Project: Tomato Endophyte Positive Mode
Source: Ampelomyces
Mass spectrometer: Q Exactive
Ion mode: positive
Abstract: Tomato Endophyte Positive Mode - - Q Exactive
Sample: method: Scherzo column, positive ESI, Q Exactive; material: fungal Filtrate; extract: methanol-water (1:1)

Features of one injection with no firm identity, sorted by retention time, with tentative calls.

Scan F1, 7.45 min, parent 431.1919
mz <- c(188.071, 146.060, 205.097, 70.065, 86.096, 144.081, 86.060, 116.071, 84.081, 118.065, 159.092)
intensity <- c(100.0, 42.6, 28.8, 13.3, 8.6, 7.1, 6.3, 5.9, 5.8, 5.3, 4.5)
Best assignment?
Tentative composition C19H28N4NaO6+. Another ion of the same compound would help confirm this.
Annotated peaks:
- 205.097: C11H13N2O2+
- 188.071: C11H10NO2+
- 159.092: C10H11N2+
- 146.060: C9H8NO+
- 144.081: C10H10N+
- 118.065: C8H8N+
- 116.071: C5H10NO2+
- 86.096: C5H12N+
- 86.060: C4H8NO+
- 84.081: C5H10N+
- 70.065: C4H8N+

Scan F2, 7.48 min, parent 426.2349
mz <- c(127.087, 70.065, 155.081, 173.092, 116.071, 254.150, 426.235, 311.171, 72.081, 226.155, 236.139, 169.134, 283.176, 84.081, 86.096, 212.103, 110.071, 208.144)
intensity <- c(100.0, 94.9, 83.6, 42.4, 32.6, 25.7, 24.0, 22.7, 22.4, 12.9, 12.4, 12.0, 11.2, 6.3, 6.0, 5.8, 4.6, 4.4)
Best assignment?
[M+H]+ of C19H31N5O6; probably CC(C)C(NC(=O)C1CCCN1C(=O)CN)C(=O)NCC(=O)N1CCCC1C(=O)O or a near isomer. Class: Polypeptides.
Annotated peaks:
- 426.235: C19H32N5O6+ precursor
- 311.171: C14H23N4O4+
- 283.176: C13H23N4O3+
- 254.150: C12H20N3O3+
- 236.139: C12H18N3O2+
- 226.155: C11H20N3O2+
- 212.103: C9H14N3O3+
- 208.144: C11H18N3O+
- 173.092: C7H13N2O3+
- 169.134: C9H17N2O+
- 155.081: C7H11N2O2+
- 127.087: C6H11N2O+
- 116.071: C5H10NO2+
- 110.071: C5H8N3+
- 86.096: C5H12N+
- 84.081: C5H10N+
- 72.081: C4H10N+
- 70.065: C4H8N+
Possible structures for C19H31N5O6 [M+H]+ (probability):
- 73% CC(C)C(NC(=O)C1CCCN1C(=O)CN)C(=O)NCC(=O)N1CCCC1C(=O)O
- 27% other

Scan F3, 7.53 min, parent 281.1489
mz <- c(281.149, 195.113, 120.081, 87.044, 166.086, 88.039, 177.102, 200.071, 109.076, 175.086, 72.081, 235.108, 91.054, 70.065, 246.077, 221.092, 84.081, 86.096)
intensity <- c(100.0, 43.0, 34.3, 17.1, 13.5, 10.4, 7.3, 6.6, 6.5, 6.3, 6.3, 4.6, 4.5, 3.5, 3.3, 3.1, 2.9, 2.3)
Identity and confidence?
Tentative composition C14H21N2O4+.
Annotated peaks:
- 281.149: C14H21N2O4+ precursor
- 235.108: C12H15N2O3+ loss of C2H6O
- 221.092: C11H13N2O3+ loss of C3H8O
- 200.071: C12H10NO2+ loss of C2H11NO2
- 195.113: C10H15N2O2+ loss of C4H6O2
- 177.102: C10H13N2O+
- 175.086: C10H11N2O+
- 166.086: C9H12NO2+
- 120.081: C8H10N+
- 109.076: C6H9N2+
- 91.054: C7H7+
- 88.039: C3H6NO2+
- 87.044: C4H7O2+
- 86.096: C5H12N+
- 84.081: C5H10N+
- 72.081: C4H10N+
- 70.065: C4H8N+

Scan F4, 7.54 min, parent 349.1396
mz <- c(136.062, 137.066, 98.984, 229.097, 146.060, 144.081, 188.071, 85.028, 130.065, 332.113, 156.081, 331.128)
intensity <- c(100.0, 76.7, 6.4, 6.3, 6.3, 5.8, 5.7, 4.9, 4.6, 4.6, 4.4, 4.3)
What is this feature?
Ion formula C17H21N2O6+; adduct and structure open. This scan alone may not settle the call.

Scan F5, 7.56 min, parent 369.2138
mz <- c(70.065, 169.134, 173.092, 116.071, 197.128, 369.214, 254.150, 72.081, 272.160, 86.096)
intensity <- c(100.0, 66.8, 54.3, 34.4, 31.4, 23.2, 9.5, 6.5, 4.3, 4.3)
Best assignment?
[M+H]+ of C17H28N4O5; probably Pro-Val-Gly-Pro, CC(C)C(NC(=O)C1CCCN1)C(=O)NCC(=O)N1CCCC1C(=O)O or a near isomer. Class: Polypeptides.
Annotated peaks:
- 369.214: C17H29N4O5+ precursor
- 272.160: C12H22N3O4+ loss of C5H7NO
- 254.150: C12H20N3O3+
- 197.128: C10H17N2O2+
- 173.092: C7H13N2O3+
- 169.134: C9H17N2O+
- 116.071: C5H10NO2+
- 86.096: C5H12N+
- 72.081: C4H10N+
- 70.065: C4H8N+
Possible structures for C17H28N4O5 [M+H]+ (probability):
- 73% Pro-Val-Gly-Pro, CC(C)C(NC(=O)C1CCCN1)C(=O)NCC(=O)N1CCCC1C(=O)O
- 27% other

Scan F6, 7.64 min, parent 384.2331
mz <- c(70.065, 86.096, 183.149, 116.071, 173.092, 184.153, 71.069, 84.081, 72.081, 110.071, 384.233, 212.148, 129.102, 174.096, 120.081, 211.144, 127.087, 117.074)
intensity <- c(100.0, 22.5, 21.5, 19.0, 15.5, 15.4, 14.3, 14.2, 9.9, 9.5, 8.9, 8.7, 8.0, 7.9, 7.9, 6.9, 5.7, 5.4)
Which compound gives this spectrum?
Tentative composition C18H31N4O5+. What was isolated is the M+1 isotope of that ion.

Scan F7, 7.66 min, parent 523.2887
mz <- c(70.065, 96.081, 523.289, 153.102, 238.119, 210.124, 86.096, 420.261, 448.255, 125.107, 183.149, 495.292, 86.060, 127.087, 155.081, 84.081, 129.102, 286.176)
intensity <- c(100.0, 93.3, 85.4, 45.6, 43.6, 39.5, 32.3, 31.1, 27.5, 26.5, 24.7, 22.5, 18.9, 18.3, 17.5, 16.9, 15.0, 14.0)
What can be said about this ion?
Small ions: 155.081 C7H11N2O2+, 153.102 C8H13N2O+, 129.102 C6H13N2O+, 127.087 C6H11N2O+, 125.107 C7H13N2+, 96.081 C6H10N+, 86.096 C5H12N+, 86.060 C4H8NO+, 84.081 C5H10N+, 70.065 C4H8N+. Commonly read as 86.096 (leucine or isoleucine immonium), 84.081 (lysine or pipecolate immonium), 70.065 (proline immonium), though other structures fit.

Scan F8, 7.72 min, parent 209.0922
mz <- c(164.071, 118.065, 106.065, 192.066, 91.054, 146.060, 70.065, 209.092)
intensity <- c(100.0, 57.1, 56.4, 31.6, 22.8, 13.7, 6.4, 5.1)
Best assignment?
Tentatively 2-[[(2S)-2-amino-2-phenylacetyl]amino]acetic acid, NC(C(=O)NCC(=O)O)c1ccccc1 or a related isomer (C10H12N2O3, [M+H]+). Class: Carboxylic acids and derivatives.
Annotated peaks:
- 209.092: C10H13N2O3+ precursor
- 192.066: C10H10NO3+ loss of NH3
- 164.071: C9H10NO2+ loss of CH3NO
- 146.060: C9H8NO+ loss of CH5NO2
- 118.065: C8H8N+ loss of C2H5NO3
- 106.065: C7H8N+
- 91.054: C7H7+
- 70.065: C4H8N+
Possible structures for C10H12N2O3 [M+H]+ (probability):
- 52% 2-[[(2S)-2-amino-2-phenylacetyl]amino]acetic acid, NC(C(=O)NCC(=O)O)c1ccccc1
- 48% other

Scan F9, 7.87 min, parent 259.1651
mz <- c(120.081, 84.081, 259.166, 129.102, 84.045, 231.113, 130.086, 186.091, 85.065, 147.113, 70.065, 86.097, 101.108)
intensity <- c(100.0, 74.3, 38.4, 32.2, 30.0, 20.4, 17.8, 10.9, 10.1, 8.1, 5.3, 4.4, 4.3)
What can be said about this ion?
Tentative composition C12H23N2O4+. This spectrum alone may not be enough to confirm it.
Annotated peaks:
- 259.166: C12H23N2O4+ precursor
- 147.113: C6H15N2O2+
- 130.086: C6H12NO2+
- 129.102: C6H13N2O+
- 120.081: C8H10N+
- 101.108: C5H13N2+
- 86.097: C5H12N+
- 85.065: C5H9O+
- 84.081: C5H10N+
- 84.045: C4H6NO+
- 70.065: C4H8N+

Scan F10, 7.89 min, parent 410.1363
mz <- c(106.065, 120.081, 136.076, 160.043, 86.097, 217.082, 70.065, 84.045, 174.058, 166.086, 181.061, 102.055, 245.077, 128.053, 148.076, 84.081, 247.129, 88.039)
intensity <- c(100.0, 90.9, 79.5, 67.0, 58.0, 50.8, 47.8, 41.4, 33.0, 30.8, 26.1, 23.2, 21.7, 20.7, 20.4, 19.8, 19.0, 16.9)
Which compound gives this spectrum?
C18H24N3O6S+; most likely C18H23N3O6S as [M+H]+. No structure assigned. Class: Carboxylic acids and derivatives. This scan alone may not settle the call.
Annotated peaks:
- 247.129: C10H19N2O5+
- 245.077: C9H13N2O6+
- 217.082: C8H13N2O5+
- 181.061: C8H9N2O3+
- 174.058: C7H12NO2S+
- 166.086: C9H12NO2+
- 160.043: C6H10NO2S+
- 148.076: C9H10NO+
- 136.076: C8H10NO+
- 128.053: C6H10NS+
- 120.081: C8H10N+
- 106.065: C7H8N+
- 102.055: C4H8NO2+
- 88.039: C3H6NO2+
- 86.097: C5H12N+
- 84.081: C5H10N+
- 84.045: C4H6NO+
- 70.065: C4H8N+

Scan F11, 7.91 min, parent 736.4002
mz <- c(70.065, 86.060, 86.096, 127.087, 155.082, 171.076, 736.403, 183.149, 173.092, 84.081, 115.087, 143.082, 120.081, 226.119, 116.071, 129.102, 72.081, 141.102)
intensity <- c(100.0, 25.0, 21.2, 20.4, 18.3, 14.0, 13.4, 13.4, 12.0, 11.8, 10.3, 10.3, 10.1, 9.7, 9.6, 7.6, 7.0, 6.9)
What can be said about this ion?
Small ions: 173.092 C7H13N2O3+, 171.076 C7H11N2O3+, 155.082 C7H11N2O2+, 143.082 C6H11N2O2+, 141.102 C7H13N2O+, 129.102 C6H13N2O+, 127.087 C6H11N2O+, 120.081 C8H10N+, 116.071 C5H10NO2+, 115.087 C5H11N2O+, 86.096 C5H12N+, 86.060 C4H8NO+, 84.081 C5H10N+, 72.081 C4H10N+, 70.065 C4H8N+. Commonly read as 86.096 (leucine or isoleucine immonium), 70.065 (proline immonium), though other structures fit. Ranked ion formulas (unconfirmed): C37H58N3O12+, score 0.08.

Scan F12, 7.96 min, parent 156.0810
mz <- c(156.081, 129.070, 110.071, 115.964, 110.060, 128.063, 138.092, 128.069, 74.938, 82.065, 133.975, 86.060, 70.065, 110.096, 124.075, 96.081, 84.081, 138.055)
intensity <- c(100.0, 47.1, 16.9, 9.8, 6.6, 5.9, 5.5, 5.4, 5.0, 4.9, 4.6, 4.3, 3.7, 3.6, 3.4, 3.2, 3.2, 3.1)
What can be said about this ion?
Tentative composition C11H10N+.

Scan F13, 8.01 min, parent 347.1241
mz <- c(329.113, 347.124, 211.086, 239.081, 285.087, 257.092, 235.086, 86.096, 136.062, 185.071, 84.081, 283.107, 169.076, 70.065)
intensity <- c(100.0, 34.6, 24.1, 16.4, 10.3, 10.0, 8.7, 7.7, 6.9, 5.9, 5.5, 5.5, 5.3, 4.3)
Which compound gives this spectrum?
C17H19N2O6+; most likely C17H18N2O6 as [M+H]+. No structure assigned.
Annotated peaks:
- 347.124: C17H19N2O6+ precursor
- 329.113: C17H17N2O5+ loss of H2O
- 285.087: C15H13N2O4+ loss of C2H6O2
- 283.107: C16H15N2O3+ loss of CH2O2 + H2O
- 257.092: C14H13N2O3+ loss of C3H6O3
- 239.081: C14H11N2O2+
- 235.086: C15H11N2O+
- 211.086: C13H11N2O+
- 185.071: C11H9N2O+
- 169.076: C11H9N2+
- 86.096: C5H12N+
- 84.081: C5H10N+
- 70.065: C4H8N+

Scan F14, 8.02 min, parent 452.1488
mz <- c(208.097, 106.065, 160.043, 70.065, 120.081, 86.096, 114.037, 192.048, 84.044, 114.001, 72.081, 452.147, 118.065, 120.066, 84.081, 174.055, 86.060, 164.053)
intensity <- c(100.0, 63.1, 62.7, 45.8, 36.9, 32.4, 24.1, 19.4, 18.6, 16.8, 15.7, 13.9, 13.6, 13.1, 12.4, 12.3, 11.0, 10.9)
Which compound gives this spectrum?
Ranked ion formulas (unconfirmed): C20H26N3O7S+, score 0.83. If right, neutral C20H25N3O7S, [M+H]+. Assuming C20H26N3O7S+: assigned ions: 208.097 C11H14NO3+, 192.048 C10H10NOS+, 174.055 C10H8NO2+, 164.053 C9H10NS+, 160.043 C6H10NO2S+, 120.081 C8H10N+, 120.066 C4H10NO3+, 118.065 C8H8N+, 114.037 C5H8NS+, 114.001 C4H4NOS+, 106.065 C7H8N+, 86.096 C5H12N+, 86.060 C4H8NO+, 84.081 C5H10N+, 84.044 C4H6NO+, 72.081 C4H10N+, 70.065 C4H8N+. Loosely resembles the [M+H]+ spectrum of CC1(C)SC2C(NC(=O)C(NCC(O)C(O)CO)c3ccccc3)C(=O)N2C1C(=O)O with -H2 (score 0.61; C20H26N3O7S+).

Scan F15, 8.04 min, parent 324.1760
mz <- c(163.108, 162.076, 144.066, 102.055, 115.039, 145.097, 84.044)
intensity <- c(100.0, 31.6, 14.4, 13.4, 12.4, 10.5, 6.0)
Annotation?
C12H26N3O7+; most likely C12H25N3O7 as [M+H]+. No structure assigned.
Annotated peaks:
- 163.108: C6H15N2O3+
- 162.076: C6H12NO4+
- 145.097: C6H13N2O2+
- 144.066: C6H10NO3+
- 115.039: C5H7O3+
- 102.055: C4H8NO2+
- 84.044: C4H6NO+
Possible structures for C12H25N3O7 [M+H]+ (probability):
- 27% 4-O-(6-Amino-6-deoxy-glucopyranosyl)-2-deoxy-streptamine, NCC1OC(OC2C(N)CC(N)C(O)C2O)C(O)C(O)C1O
- 21% Paromamine, NC1CC(N)C(OC2OC(CO)C(O)C(O)C2N)C(O)C1O
- 10% Tobramycin, fragment AB or degraded, NC1CC(N)C(OC2OC(CO)C(O)C(N)C2O)C(O)C1O
- 42% other

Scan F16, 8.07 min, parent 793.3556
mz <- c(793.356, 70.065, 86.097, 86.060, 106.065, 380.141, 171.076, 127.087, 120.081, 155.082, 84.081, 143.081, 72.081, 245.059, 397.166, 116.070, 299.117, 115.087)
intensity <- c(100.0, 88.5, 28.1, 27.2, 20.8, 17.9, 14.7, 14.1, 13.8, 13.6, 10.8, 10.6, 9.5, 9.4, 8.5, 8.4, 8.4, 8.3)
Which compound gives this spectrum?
Small ions: 171.076 C7H11N2O3+, 155.082 C7H11N2O2+, 143.081 C6H11N2O2+, 127.087 C6H11N2O+, 120.081 C8H10N+, 116.070 C5H10NO2+, 115.087 C5H11N2O+, 106.065 C7H8N+, 86.097 C5H12N+, 86.060 C4H8NO+, 84.081 C5H10N+, 72.081 C4H10N+, 70.065 C4H8N+. Commonly read as 120.081 (phenylalanine immonium), 86.097 (leucine or isoleucine immonium), 70.065 (proline immonium), though other structures fit.

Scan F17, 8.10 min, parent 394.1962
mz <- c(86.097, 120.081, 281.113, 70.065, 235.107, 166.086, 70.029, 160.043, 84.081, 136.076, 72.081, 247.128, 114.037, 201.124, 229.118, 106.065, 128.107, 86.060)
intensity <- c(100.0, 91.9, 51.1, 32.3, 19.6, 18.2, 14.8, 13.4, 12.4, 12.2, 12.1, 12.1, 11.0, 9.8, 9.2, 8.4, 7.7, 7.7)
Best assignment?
Tentatively Leu-Asp-Phe, CC(C)CC(N)C(=O)NC(CC(=O)O)C(=O)NC(Cc1ccccc1)C(=O)O or a related isomer (C19H27N3O6, [M+H]+).
Annotated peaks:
- 281.113: C13H17N2O5+
- 247.128: C10H19N2O5+
- 235.107: C12H15N2O3+
- 229.118: C10H17N2O4+
- 201.124: C9H17N2O3+
- 166.086: C9H12NO2+
- 136.076: C8H10NO+
- 128.107: C7H14NO+
- 120.081: C8H10N+
- 106.065: C7H8N+
- 86.097: C5H12N+
- 86.060: C4H8NO+
- 84.081: C5H10N+
- 72.081: C4H10N+
- 70.065: C4H8N+
- 70.029: C3H4NO+

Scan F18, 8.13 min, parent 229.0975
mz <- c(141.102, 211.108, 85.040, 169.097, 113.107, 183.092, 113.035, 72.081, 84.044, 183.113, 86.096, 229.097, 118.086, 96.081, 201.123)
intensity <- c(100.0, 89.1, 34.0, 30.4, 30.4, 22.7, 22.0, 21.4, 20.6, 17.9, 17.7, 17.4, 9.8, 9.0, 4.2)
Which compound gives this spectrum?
Tentative composition C13H13N2O2+. This spectrum alone may not be enough to confirm it.

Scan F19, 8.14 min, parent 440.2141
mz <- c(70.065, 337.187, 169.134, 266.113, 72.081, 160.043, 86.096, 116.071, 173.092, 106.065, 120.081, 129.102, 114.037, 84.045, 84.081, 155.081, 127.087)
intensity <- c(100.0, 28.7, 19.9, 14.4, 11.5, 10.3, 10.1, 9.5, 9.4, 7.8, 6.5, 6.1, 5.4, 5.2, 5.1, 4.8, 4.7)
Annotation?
C19H30N5O7+; most likely C19H29N5O7 as [M+H]+. No structure assigned. Class: Polypeptides. This scan alone may not settle the call.
Annotated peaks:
- 337.187: C16H25N4O4+
- 266.113: C12H16N3O4+
- 173.092: C7H13N2O3+
- 169.134: C9H17N2O+
- 155.081: C7H11N2O2+
- 129.102: C6H13N2O+
- 127.087: C6H11N2O+
- 120.081: C8H10N+
- 116.071: C5H10NO2+
- 106.065: C7H8N+
- 86.096: C5H12N+
- 84.081: C5H10N+
- 84.045: C4H6NO+
- 72.081: C4H10N+
- 70.065: C4H8N+
Possible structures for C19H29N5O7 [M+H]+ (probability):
- 18% CC(C)C(NC(=O)C1CCCN1C(=O)CNC(=O)C1CCC(=O)N1)C(=O)NCC(=O)O (in silico)
- 82% other

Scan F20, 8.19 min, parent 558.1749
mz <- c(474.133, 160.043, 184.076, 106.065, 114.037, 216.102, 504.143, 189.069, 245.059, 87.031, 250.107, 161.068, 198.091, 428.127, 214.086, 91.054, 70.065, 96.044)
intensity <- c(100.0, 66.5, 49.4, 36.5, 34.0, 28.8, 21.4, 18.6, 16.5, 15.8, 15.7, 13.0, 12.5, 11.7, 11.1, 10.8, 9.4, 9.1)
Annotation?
Neutral losses: 3 H2O to 504.143. Small ions: 106.065 C7H8N+, 96.044 C5H6NO+, 91.054 C7H7+, 70.065 C4H8N+. Ranked ion formulas (unconfirmed): C23H32N3O11S+, score 0.31.

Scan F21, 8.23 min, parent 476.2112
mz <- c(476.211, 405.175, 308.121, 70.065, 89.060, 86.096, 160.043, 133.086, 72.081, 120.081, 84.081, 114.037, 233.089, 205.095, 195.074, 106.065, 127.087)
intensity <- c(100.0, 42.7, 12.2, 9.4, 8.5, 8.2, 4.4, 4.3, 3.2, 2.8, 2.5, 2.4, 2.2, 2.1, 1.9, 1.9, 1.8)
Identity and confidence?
Tentative composition C20H31N5NaO7+. This spectrum alone may not be enough to confirm it.
Annotated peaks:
- 476.211: C20H31N5NaO7+ precursor
- 405.175: C17H26N4NaO6+ loss of C3H5NO
- 233.089: C10H14N2NaO3+
- 205.095: C9H14N2NaO2+
- 195.074: C7H12N2NaO3+
- 133.086: C6H13O3+
- 127.087: C6H11N2O+
- 120.081: C8H10N+
- 106.065: C7H8N+
- 89.060: C4H9O2+
- 86.096: C5H12N+
- 84.081: C5H10N+
- 72.081: C4H10N+
- 70.065: C4H8N+

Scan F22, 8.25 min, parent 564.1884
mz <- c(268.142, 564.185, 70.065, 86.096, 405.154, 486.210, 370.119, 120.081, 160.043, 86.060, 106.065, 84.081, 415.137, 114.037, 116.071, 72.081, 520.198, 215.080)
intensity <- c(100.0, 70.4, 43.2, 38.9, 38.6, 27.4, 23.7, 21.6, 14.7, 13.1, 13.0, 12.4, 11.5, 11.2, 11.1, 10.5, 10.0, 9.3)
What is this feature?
Small ions: 120.081 C8H10N+, 116.071 C5H10NO2+, 106.065 C7H8N+, 86.096 C5H12N+, 86.060 C4H8NO+, 84.081 C5H10N+, 72.081 C4H10N+, 70.065 C4H8N+. Commonly read as 120.081 (phenylalanine immonium), 86.096 (leucine or isoleucine immonium), 70.065 (proline immonium), though other structures fit.

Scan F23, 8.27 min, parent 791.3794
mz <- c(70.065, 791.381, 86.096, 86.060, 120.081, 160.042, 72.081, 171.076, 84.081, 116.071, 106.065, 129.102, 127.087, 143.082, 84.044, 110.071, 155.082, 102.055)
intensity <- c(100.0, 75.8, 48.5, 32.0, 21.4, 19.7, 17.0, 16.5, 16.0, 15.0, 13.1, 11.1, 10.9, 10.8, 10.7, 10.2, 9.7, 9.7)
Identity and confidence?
Small ions: 171.076 C7H11N2O3+, 155.082 C7H11N2O2+, 143.082 C6H11N2O2+, 129.102 C6H13N2O+, 127.087 C6H11N2O+, 120.081 C8H10N+, 116.071 C5H10NO2+, 110.071 C5H8N3+, 106.065 C7H8N+, 102.055 C4H8NO2+, 86.096 C5H12N+, 86.060 C4H8NO+, 84.081 C5H10N+, 84.044 C4H6NO+, 72.081 C4H10N+, 70.065 C4H8N+. Commonly read as 120.081 (phenylalanine immonium), 86.096 (leucine or isoleucine immonium), 84.081 (lysine or pipecolate immonium), though other structures fit.

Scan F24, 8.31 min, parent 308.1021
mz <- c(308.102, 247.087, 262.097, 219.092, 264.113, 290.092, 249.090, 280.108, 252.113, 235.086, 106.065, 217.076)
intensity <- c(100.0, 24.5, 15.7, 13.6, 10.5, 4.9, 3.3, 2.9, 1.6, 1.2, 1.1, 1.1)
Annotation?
C17H14N3O3+; most likely C17H13N3O3 as [M+H]+. No structure assigned.
Annotated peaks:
- 308.102: C17H14N3O3+ precursor
- 290.092: C17H12N3O2+ loss of H2O
- 280.108: C16H14N3O2+ loss of CO
- 264.113: C16H14N3O+ loss of CO2
- 262.097: C16H12N3O+ loss of CH2O2
- 252.113: C15H14N3O+ loss of C2O2
- 247.087: C16H11N2O+ loss of CH3NO2
- 235.086: C15H11N2O+ loss of C2H3NO2
- 219.092: C15H11N2+ loss of C2H3NO3
- 217.076: C15H9N2+ loss of C2H5NO3
- 106.065: C7H8N+

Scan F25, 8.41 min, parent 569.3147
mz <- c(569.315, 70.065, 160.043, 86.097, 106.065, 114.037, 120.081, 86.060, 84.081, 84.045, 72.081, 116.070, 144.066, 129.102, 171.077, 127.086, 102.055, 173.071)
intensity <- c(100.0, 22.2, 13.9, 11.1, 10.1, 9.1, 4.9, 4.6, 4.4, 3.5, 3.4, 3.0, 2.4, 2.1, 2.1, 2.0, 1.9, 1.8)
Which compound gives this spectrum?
Small ions: 171.077 C7H11N2O3+, 144.066 C6H10NO3+, 129.102 C6H13N2O+, 127.086 C6H11N2O+, 120.081 C8H10N+, 116.070 C5H10NO2+, 106.065 C7H8N+, 102.055 C4H8NO2+, 86.097 C5H12N+, 86.060 C4H8NO+, 84.081 C5H10N+, 84.045 C4H6NO+, 72.081 C4H10N+, 70.065 C4H8N+. Commonly read as 120.081 (phenylalanine immonium), 86.097 (leucine or isoleucine immonium), 84.081 (lysine or pipecolate immonium), though other structures fit.
